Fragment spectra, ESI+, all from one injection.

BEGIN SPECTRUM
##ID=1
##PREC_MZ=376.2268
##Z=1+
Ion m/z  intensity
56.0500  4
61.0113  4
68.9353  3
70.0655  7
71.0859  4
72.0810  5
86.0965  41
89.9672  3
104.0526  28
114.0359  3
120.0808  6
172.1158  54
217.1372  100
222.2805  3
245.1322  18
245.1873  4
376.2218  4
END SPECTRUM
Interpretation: C17H34N3O4S+; most likely C17H33N3O4S as [M+H]+. No structure assigned. A better scan would help confirm this. Elutes at 3.0 min.
Annotated peaks: 70.0655 C4H8N+; 71.0859 C5H11+; 72.0810 C4H10N+; 86.0965 C5H12N+; 104.0526 C4H10NS+; 120.0808 C8H10N+; 172.1158 C9H18NS+; 217.1372 C10H21N2OS+; 245.1322 C11H21N2O2S+

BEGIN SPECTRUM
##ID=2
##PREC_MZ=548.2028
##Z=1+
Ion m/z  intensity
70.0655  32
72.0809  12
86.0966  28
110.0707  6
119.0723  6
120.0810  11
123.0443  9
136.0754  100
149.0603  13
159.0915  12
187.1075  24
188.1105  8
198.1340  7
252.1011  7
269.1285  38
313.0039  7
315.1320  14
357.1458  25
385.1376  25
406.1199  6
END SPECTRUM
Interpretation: C29H30N3O8+; most likely C29H29N3O8 as [M+H]+. No structure assigned. A better scan would help confirm this. Elutes at 3.2 min.
Annotated peaks: 70.0655 C4H8N+; 72.0809 C4H10N+; 86.0966 C5H12N+; 110.0707 C5H8N3+; 120.0810 C8H10N+; 123.0443 C7H7O2+; 136.0754 C8H10NO+; 149.0603 C9H9O2+; 159.0915 C10H11N2+; 187.1075 C8H15N2O3+; 252.1011 C16H14NO2+; 269.1285 C16H17N2O2+; 315.1320 C14H21NO7+•; 357.1458 C19H21N2O5+
Possible structures for C29H29N3O8 [M+H]+ (probability): CC(=O)NC1Cc2ccc(cc2)Oc2cc(ccc2O)CC(C(=O)O)N=C(O)C(Cc2ccc(O)cc2)N=C1O (14%); CC(=O)NC1Cc2cccc(c2)Oc2cc(ccc2O)CC(C(=O)O)NC(=O)C(Cc2ccc(O)cc2)NC1=O (13%); something else (73%)

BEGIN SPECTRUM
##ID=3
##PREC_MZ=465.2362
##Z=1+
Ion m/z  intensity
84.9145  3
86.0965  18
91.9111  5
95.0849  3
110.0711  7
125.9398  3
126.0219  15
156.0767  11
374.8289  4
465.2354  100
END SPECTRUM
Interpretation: C22H33N4O7+; most likely C22H32N4O7 as [M+H]+. No structure assigned. A better scan would help confirm this. Elutes at 3.3 min.
Annotated peaks: 86.0965 C5H12N+; 95.0849 C7H11+; 110.0711 C5H8N3+; 156.0767 C6H10N3O2+; 465.2354 C22H33N4O7+ (precursor)

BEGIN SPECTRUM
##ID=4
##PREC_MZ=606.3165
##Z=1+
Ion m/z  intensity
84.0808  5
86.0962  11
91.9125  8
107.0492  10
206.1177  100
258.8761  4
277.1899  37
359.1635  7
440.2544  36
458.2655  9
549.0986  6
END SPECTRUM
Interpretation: Low-mass fragments fit 107.0492 C7H7O+, 86.0962 C5H12N+, 84.0808 C5H10N+. Ranked ion formulas (unconfirmed): C34H44N3O7+, score 0.13. Elutes at 3.7 min.

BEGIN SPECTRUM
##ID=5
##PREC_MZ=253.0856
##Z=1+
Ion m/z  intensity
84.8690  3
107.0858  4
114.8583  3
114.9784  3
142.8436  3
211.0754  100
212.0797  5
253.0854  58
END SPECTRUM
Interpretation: C16H13O3+; most likely C16H12O3 as [M+H]+. No structure assigned. Elutes at 3.9 min.
Annotated peaks: 211.0754 C14H11O2+ loss of C2H2O; 253.0854 C16H13O3+ (precursor)

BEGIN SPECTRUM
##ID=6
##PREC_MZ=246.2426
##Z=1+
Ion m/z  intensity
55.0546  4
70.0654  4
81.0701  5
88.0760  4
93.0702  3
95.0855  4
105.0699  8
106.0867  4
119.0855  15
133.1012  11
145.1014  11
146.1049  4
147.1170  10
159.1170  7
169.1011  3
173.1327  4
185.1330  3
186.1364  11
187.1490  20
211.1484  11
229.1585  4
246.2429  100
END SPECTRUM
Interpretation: Best ion formula, uncertain: C14H32NO2+. Elutes at 4.3 min.

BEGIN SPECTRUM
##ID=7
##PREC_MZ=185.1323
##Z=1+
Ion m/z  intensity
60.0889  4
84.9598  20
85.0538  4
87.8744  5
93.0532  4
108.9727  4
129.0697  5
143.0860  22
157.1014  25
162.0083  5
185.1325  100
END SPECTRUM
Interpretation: Best ion formula, uncertain: C14H17+. Elutes at 4.6 min.
Annotated peaks: 129.0697 C10H9+ loss of C4H8; 143.0860 C11H11+ loss of C3H6; 157.1014 C12H13+ loss of C2H4; 185.1325 C14H17+ (precursor)

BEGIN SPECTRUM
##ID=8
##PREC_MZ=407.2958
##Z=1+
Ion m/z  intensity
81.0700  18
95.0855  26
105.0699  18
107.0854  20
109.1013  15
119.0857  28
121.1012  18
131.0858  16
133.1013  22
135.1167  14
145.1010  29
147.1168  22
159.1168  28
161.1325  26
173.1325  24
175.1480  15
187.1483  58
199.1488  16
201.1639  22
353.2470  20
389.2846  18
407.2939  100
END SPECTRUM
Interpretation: Neutral losses: H2O to 389.2846. Ranked ion formulas (unconfirmed): C28H39O2+, score 0.80. Assuming C28H39O2+: assigned ions: 389.2846 C28H37O+, 353.2470 C24H33O2+, 201.1639 C15H21+, 199.1488 C15H19+, 187.1483 C14H19+, 175.1480 C13H19+, 173.1325 C13H17+, 161.1325 C12H17+, 159.1168 C12H15+, 147.1168 C11H15+, 145.1010 C11H13+, 135.1167 C10H15+, 133.1013 C10H13+, 131.0858 C10H11+, 121.1012 C9H13+, 119.0857 C9H11+, 109.1013 C8H13+, 107.0854 C8H11+, 105.0699 C8H9+, 95.0855 C7H11+, 81.0700 C6H9+. Elutes at 4.6 min.

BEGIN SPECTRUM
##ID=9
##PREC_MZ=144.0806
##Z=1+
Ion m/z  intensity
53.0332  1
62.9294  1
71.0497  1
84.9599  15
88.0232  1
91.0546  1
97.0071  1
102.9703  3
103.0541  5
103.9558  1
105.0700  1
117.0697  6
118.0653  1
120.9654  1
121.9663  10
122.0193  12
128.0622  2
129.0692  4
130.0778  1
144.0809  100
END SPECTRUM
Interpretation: Best ion formula, uncertain: C10H10N+. This spectrum alone may not be enough to confirm it. Elutes at 4.8 min.

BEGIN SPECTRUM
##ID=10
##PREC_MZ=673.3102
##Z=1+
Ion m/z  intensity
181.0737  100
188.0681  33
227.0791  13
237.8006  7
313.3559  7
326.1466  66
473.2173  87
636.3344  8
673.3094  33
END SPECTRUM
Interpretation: C37H42N6NaO5+; most likely C37H42N6O5 as [M+Na]+. No structure assigned. Elutes at 4.8 min.
Annotated peaks: 181.0737 C10H10N2Na+; 188.0681 C9H11NNaO2+; 227.0791 C11H12N2NaO2+; 673.3094 C37H42N6NaO5+ (precursor)

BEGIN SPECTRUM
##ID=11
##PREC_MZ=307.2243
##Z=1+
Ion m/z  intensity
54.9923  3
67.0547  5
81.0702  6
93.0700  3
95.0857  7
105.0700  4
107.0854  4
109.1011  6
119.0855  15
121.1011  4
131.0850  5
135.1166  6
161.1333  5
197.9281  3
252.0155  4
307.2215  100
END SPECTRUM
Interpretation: Low-mass fragments fit 131.0850 C10H11+, 109.1011 C8H13+, 107.0854 C8H11+, 105.0700 C8H9+, 95.0857 C7H11+, 93.0700 C7H9+, 81.0702 C6H9+, 67.0547 C5H7+. Ranked ion formulas (unconfirmed): C17H32NaO3+, score 0.10. Elutes at 4.9 min.

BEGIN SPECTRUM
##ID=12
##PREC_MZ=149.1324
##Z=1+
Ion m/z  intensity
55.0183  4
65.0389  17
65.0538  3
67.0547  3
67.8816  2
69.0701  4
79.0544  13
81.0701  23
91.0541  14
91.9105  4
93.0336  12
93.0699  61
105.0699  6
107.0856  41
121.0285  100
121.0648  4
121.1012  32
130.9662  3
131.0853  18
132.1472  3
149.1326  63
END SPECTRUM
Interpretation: Ion formula C11H17+; adduct and structure open. Elutes at 5.0 min.
Annotated peaks: 65.0389 C5H5+ loss of C6H12; 69.0701 C5H9+ loss of C6H8; 79.0544 C6H7+ loss of C5H10; 81.0701 C6H9+ loss of C5H8; 91.0541 C7H7+ loss of C4H10; 93.0699 C7H9+ loss of C4H8; 105.0699 C8H9+ loss of C3H8; 107.0856 C8H11+ loss of C3H6; 121.1012 C9H13+ loss of C2H4; 149.1326 C11H17+ (precursor)

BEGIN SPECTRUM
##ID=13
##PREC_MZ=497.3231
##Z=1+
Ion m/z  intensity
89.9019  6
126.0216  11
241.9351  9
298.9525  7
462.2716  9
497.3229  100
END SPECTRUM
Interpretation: Ion formula C29H46NaO5+; adduct and structure open. Another ion of the same compound would help confirm this. Elutes at 5.3 min.

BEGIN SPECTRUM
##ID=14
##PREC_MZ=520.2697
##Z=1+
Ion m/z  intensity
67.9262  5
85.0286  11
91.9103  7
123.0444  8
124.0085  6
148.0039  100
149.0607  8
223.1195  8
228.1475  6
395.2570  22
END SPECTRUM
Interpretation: Best ion formula, uncertain: C26H43NNaO6S+. Elutes at 5.5 min.
Annotated peaks: 85.0286 C4H5O2+; 123.0444 C7H7O2+; 149.0607 C9H9O2+; 395.2570 C24H36NaO3+

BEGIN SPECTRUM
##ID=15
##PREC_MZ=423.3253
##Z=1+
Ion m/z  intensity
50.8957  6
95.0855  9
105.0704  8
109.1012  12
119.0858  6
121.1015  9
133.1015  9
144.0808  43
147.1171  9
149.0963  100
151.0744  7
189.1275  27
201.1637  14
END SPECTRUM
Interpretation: Best ion formula, uncertain: C29H43O2+. Elutes at 5.6 min.
Annotated peaks: 95.0855 C7H11+; 105.0704 C8H9+; 109.1012 C8H13+; 119.0858 C9H11+; 121.1015 C9H13+; 133.1015 C10H13+; 147.1171 C11H15+; 149.0963 C10H13O+; 151.0744 C9H11O2+; 189.1275 C13H17O+; 201.1637 C15H21+

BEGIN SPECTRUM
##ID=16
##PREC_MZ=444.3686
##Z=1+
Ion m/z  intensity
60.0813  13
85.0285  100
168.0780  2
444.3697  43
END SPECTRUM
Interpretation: Likely the lipid CAR 18:0;O (C25H49NO5, [M+H]+). Elutes at 5.6 min.
Annotated peaks: 60.0813 C3H10N+; 85.0285 C4H5O2+; 444.3697 C25H50NO5+ (precursor)

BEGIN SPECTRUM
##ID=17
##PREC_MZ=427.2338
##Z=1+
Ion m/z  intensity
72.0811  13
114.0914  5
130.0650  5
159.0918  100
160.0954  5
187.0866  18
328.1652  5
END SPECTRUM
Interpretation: Best ion formula, uncertain: C23H31N4O4+. Elutes at 5.6 min.
Annotated peaks: 72.0811 C4H10N+; 114.0914 C6H12NO+; 130.0650 C9H8N+; 159.0918 C10H11N2+; 187.0866 C11H11N2O+; 328.1652 C18H22N3O3+ loss of C5H9NO

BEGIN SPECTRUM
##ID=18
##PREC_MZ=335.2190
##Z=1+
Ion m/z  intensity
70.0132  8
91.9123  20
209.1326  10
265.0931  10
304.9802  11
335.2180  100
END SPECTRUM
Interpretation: Best ion formula, uncertain: C18H32NaO4+. A better scan would help confirm this. Elutes at 5.6 min.

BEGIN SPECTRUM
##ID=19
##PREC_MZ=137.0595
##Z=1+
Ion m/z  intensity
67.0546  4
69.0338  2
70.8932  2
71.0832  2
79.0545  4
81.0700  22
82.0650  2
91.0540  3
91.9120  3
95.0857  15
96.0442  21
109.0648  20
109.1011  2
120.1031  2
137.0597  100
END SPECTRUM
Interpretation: Ion formula C8H9O2+; adduct and structure open. A better scan would help confirm this. Elutes at 6.0 min.
Annotated peaks: 67.0546 C5H7+ loss of C3H2O2; 69.0338 C4H5O+ loss of C4H4O; 79.0545 C6H7+ loss of C2H2O2; 81.0700 C6H9+ loss of C2O2; 91.0540 C7H7+ loss of CH2O2; 109.0648 C7H9O+ loss of CO; 137.0597 C8H9O2+ (precursor)

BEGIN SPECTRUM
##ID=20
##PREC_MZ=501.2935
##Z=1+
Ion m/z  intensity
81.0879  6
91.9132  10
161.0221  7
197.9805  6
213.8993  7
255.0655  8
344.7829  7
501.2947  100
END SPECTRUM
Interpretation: Best ion formula, uncertain: C24H47NaO7P+. Another ion of the same compound would help confirm this. Elutes at 6.1 min.

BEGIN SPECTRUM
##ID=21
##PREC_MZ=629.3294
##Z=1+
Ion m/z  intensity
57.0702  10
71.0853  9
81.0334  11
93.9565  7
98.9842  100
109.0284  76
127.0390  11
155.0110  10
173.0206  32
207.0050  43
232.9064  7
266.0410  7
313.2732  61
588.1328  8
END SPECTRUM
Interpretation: Ranked ion formulas (unconfirmed): C28H54O13P+, score 0.60; C33H50NaO10+, score 0.35. Top candidate: [M+H]+ of C28H53O13P. Assuming C28H54O13P+: assigned ions: 313.2732 C19H37O3+, 207.0050 C6H8O6P+, 173.0206 C3H10O6P+, 155.0110 C3H8O5P+, 127.0390 C6H7O3+, 109.0284 C6H5O2+, 98.9842 H4O4P+, 81.0334 C5H5O+, 71.0853 C5H11+, 57.0702 C4H9+. Elutes at 6.1 min.

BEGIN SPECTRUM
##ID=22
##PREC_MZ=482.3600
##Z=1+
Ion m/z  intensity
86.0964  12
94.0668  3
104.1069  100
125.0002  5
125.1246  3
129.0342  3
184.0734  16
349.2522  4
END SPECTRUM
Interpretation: Likely the lipid LPC O-16:0 (C24H52NO6P, [M+H]+). Elutes at 6.4 min.
Annotated peaks: 86.0964 C5H12N+; 104.1069 C5H14NO+; 125.0002 C2H6O4P+; 184.0734 C5H15NO4P+

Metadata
Sample origin: Mus musculus
Mass spectrometer: Q Exactive
Study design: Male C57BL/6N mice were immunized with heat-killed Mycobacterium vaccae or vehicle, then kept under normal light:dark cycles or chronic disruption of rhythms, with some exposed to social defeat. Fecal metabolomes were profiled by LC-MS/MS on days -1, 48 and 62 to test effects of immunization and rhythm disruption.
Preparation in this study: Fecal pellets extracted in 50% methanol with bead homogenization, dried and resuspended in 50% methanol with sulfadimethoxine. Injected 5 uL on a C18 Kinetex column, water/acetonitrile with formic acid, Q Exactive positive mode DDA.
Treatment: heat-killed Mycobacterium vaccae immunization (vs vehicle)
Time: day 62
Strain: C57BL/6N
Social defeat: SD
Material: feces
Method: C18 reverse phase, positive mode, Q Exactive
Latitude and longitude as deposited: 40.10 N, 107.25 W
Setting: chronic disruption of rhythms
Title: ONR Primary - Stool
Keywords: GNPS, stool, sleep, metabolomics
MassIVE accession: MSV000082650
